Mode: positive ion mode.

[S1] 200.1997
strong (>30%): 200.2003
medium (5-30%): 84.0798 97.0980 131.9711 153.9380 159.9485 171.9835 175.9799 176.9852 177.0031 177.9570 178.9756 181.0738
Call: Tentative composition C12H26NO+. A better scan would help confirm this. Retention time: 9.1 min.

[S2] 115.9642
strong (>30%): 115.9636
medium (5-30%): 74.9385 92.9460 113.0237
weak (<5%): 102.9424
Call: Reads as inorganic or metal-containing ion. A better scan would help confirm this. Retention time: 9.2 min.

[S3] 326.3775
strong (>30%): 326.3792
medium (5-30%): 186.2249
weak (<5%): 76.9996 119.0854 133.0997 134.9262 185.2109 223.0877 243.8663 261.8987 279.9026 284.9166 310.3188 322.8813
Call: The ion is C22H48N+. A better scan would help confirm this. Retention time: 9.3 min.

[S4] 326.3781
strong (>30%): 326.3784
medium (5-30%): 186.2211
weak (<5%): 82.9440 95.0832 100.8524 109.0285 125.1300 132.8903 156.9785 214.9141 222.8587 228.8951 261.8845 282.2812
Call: [M]+ of C22H48N; a weak lead is Didecyl-dimethylammonium, CCCCCCCCCC[N+](C)(C)CCCCCCCCCC or something close to it. Retention time: 9.3 min.

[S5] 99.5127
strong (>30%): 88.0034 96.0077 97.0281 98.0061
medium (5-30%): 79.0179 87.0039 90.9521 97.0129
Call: Formula: undetermined. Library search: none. Retention time: 9.4 min.

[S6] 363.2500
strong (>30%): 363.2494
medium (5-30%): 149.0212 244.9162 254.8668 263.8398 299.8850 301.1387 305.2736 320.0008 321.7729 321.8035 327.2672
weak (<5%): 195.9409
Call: Tentative composition C20H36NaO4+. This ion alone may not settle the call. Retention time: 9.4 min.

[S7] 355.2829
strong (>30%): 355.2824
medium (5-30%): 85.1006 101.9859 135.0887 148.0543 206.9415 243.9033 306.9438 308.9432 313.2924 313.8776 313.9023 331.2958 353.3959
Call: Tentative composition C21H39O4+. A better scan would help confirm this. Retention time: 9.5 min.

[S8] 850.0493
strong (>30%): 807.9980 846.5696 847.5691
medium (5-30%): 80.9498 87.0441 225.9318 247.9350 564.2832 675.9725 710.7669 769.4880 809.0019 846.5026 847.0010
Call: Losses from the precursor: C3H6 to 807.9980. Formula: undetermined. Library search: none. Retention time: 9.8 min.

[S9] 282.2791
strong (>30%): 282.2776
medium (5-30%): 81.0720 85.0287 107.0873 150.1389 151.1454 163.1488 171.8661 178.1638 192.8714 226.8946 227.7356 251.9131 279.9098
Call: Tentative composition C18H36NO+. Retention time: 10.1 min.

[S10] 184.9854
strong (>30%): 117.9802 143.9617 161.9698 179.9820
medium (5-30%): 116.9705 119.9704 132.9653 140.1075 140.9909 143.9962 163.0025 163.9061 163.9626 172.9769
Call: Reads as inorganic or metal-containing ion. Retention time: 10.1 min.

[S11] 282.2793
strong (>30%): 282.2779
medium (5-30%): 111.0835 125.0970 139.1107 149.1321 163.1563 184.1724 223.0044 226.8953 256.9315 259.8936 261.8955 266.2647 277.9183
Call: Tentative composition C18H36NO+. Some main peaks are unassigned, so the spectrum may be mixed. Retention time: 10.1 min.

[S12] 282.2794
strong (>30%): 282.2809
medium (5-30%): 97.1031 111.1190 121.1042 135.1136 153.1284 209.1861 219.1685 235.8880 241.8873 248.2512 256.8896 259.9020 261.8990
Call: Likely formula C18H35NO ([M+H]+, ion C18H36NO+). Retention time: 10.1 min.

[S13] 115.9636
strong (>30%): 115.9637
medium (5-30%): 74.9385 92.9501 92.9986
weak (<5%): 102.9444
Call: Reads as inorganic or metal-containing ion. A better scan would help confirm this. Retention time: 10.4 min.

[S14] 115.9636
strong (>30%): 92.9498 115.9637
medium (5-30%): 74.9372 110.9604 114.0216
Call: Reads as inorganic or metal-containing ion. Retention time: 10.4 min.

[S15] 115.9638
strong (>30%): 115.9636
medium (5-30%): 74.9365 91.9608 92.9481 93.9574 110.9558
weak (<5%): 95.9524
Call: Reads as inorganic or metal-containing ion. A better scan would help confirm this. Retention time: 10.4 min.

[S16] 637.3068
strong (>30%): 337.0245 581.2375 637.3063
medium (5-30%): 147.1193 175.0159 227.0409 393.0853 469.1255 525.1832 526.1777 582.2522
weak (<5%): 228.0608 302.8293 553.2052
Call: [M+Na]+ of C23H46N6O13; a weak lead is Neomycin, NCC1OC(OC2C(CO)OC(OC3C(O)C(N)CC(N)C3OC3OC(CN)C(O)C(O)C3N)C2O)C(N)C(O)C1O or something close to it. A better scan would help confirm this. Retention time: 10.5 min.
Chance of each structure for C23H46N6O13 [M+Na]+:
- Neomycin, NCC1OC(OC2C(CO)OC(OC3C(O)C(N)CC(N)C3OC3OC(CN)C(O)C(O)C3N)C2O)C(N)C(O)C1O (0.54)
- something else (0.46)
Fragment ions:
- 553.2052: C17H34N6NaO13+ loss of C6H12
- 581.2375: C19H38N6NaO13+ loss of C4H8
- 637.3063: C23H46N6NaO13+ precursor

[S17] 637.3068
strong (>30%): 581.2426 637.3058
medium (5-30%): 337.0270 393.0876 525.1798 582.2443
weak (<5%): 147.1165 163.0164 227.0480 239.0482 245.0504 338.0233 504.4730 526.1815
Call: Tentative composition C33H51O8P2+. Retention time: 10.6 min.
Chance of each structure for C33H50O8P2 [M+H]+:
- CC(C)(C)c1ccc(OP2(=O)OCC3(CO2)COP(=O)(Oc2ccc(C(C)(C)C)cc2C(C)(C)C)OC3)c(C(C)(C)C)c1 (0.27)
- something else (0.73)
Fragment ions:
- 147.1165: C11H15+
- 163.0164: C5H8O4P+
- 393.0876: C15H23O8P2+
- 525.1798: C25H35O8P2+
- 581.2426: C29H43O8P2+ loss of C4H8
- 637.3058: C33H51O8P2+ precursor

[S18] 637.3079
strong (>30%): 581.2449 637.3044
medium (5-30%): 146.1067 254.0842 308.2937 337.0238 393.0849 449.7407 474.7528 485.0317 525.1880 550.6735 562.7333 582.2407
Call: Tentative composition C23H46N6NaO13+. A better scan would help confirm this. Retention time: 10.6 min.

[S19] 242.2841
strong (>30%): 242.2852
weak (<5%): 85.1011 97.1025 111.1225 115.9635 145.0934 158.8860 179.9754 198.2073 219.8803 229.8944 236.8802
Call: The ion is C16H36N+. Retention time: 10.7 min.

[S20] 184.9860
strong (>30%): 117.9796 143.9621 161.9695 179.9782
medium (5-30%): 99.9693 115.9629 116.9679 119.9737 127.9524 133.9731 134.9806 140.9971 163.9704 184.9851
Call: Reads as inorganic or metal-containing ion. Retention time: 10.7 min.

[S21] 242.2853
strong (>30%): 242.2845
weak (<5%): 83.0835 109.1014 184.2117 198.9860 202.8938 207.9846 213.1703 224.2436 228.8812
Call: Tentative composition C16H36N+. Retention time: 10.7 min.

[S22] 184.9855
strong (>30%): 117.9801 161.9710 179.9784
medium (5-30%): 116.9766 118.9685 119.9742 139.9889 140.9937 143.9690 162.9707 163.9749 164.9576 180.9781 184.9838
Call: Reads as inorganic or metal-containing ion. Retention time: 10.7 min.

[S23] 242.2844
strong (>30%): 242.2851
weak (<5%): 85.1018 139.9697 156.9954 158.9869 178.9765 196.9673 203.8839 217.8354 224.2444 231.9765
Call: The ion is C16H36N+. Retention time: 10.7 min.

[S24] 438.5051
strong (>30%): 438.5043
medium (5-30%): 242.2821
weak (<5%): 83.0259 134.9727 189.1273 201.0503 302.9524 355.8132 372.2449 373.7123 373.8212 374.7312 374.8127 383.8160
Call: Tentative composition C30H64N+. Retention time: 10.9 min.

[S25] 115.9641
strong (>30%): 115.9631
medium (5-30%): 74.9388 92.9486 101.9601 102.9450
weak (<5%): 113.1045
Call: Reads as inorganic or metal-containing ion. A better scan would help confirm this. Retention time: 10.9 min.

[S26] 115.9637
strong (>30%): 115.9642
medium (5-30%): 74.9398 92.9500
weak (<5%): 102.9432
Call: Reads as inorganic or metal-containing ion. A better scan would help confirm this. Retention time: 10.9 min.

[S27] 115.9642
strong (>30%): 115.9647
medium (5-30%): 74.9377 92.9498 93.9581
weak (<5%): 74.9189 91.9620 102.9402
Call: Reads as inorganic or metal-containing ion. Retention time: 11.0 min.

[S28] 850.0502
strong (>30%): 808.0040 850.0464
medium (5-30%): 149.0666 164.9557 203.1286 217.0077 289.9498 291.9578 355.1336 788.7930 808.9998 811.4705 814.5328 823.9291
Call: Losses from the precursor: C3H6 to 808.0040. Formula: undetermined. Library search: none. Retention time: 11.2 min.

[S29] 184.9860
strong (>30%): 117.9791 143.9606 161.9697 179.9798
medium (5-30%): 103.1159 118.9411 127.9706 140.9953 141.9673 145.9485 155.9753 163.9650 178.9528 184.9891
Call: Reads as inorganic or metal-containing ion. Retention time: 11.2 min.

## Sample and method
Mass spectrometer: maXis
Preparation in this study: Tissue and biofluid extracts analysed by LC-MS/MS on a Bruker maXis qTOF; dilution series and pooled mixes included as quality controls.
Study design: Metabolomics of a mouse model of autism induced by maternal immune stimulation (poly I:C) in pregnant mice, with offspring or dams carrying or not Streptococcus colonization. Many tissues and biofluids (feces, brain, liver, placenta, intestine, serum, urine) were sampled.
Run type: pooled QC
Title: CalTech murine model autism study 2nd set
